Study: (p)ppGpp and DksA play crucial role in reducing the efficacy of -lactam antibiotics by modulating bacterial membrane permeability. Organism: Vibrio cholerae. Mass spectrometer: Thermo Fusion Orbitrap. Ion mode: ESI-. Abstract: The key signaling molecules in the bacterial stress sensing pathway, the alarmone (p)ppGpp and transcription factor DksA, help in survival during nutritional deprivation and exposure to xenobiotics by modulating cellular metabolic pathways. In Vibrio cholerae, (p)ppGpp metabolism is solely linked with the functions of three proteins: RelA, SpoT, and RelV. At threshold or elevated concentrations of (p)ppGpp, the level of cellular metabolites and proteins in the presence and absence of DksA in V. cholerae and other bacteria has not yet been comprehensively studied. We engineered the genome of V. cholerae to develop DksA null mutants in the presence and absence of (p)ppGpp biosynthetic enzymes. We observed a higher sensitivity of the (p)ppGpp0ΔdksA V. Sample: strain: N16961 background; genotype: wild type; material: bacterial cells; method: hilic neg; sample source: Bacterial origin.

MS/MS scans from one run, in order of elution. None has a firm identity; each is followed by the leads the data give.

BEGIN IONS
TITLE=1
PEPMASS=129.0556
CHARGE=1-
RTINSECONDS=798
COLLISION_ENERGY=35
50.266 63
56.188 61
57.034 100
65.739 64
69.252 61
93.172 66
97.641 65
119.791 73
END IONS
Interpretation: Ion formula C6H9O3-; adduct and structure open. This scan alone may not settle the call. Some main peaks are unassigned, so the spectrum may be mixed.

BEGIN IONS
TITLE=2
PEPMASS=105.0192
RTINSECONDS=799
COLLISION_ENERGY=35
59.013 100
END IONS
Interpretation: Ion formula C3H5O4-; adduct and structure open. This scan alone may not settle the call.
Peaks:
- m/z 59.013 C2H3O2-

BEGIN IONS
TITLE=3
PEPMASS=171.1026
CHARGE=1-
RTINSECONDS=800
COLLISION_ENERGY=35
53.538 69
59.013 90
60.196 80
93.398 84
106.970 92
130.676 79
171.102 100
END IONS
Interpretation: Ion formula probably C9H15O3-. This scan alone may not settle the call. Some main peaks are unassigned, so the spectrum may be mixed.

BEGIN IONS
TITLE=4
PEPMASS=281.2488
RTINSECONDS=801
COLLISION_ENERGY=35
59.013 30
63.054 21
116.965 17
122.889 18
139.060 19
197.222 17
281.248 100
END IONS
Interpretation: Ion formula probably C18H33O2-. This scan alone may not settle the call.

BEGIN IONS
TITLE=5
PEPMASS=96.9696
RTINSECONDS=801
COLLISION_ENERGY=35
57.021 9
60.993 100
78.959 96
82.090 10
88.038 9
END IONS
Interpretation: Ion formula CH2ClO3-; adduct and structure open. This scan alone may not settle the call.
Peaks:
- m/z 78.959 CClO2-
- m/z 60.993 CHO3-

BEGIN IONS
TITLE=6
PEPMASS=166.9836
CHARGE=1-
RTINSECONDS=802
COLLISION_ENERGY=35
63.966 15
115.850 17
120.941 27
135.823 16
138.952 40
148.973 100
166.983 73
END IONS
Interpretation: Probably not a sample metabolite as such: iron adduct ion, FeC3H11O2S-.

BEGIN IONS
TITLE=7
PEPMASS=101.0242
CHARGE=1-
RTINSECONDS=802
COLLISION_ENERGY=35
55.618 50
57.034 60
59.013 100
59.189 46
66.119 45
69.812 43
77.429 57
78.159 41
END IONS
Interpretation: Ion formula C4H5O3-; adduct and structure open. Some main peaks are unassigned, so the spectrum may be mixed.

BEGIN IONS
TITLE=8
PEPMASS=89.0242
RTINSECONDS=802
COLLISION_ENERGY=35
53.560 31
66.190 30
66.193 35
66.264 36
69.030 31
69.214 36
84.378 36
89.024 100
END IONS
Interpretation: Ion formula probably C3H5O3-. May be an in-source fragment. Some main peaks are unassigned, so the spectrum may be mixed.

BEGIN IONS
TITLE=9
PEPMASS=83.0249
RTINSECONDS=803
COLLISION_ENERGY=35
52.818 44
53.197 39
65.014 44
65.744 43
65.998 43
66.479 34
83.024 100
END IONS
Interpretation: Ion formula probably C3H3N2O-. This scan alone may not settle the call.

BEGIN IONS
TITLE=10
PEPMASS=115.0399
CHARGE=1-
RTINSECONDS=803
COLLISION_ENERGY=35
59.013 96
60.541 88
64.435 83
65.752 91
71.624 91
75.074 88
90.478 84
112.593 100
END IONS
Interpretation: Ion formula C5H7O3-; adduct and structure open. This scan alone may not settle the call. Some main peaks are unassigned, so the spectrum may be mixed. The spectrum may be mixed.

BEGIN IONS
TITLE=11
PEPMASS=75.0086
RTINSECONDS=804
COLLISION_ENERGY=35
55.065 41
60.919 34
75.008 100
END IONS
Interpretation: Ion formula C2H3O3-; adduct and structure open. May be an in-source fragment.

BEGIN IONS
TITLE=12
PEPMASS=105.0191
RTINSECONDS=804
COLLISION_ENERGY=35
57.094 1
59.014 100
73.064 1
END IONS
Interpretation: Ion formula probably C3H5O4-.
Peaks:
- m/z 59.014 C2H3O2-

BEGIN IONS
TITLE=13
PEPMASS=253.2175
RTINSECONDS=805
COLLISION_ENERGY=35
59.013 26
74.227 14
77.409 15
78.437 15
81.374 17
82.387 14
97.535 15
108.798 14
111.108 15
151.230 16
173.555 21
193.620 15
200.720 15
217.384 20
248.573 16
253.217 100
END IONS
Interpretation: Ion formula C16H29O2-; adduct and structure open. This scan alone may not settle the call. Some main peaks are unassigned, so the spectrum may be mixed.

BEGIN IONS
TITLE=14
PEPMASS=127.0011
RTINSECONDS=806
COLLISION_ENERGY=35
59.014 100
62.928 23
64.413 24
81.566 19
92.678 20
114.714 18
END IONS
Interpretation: Ion formula probably C3H4NaO4-. Another ion of the same compound would help confirm this. Some main peaks are unassigned, so the spectrum may be mixed.

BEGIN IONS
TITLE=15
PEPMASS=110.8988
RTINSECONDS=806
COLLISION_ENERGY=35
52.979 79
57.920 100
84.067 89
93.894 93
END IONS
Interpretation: Likely inorganic or metal-containing ion. The spectrum may be mixed.

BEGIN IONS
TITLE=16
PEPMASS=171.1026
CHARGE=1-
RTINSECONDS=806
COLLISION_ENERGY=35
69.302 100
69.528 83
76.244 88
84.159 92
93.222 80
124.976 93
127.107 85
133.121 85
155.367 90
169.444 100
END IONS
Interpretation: Ion formula probably C9H15O3-. This scan alone may not settle the call. Some main peaks are unassigned, so the spectrum may be mixed.
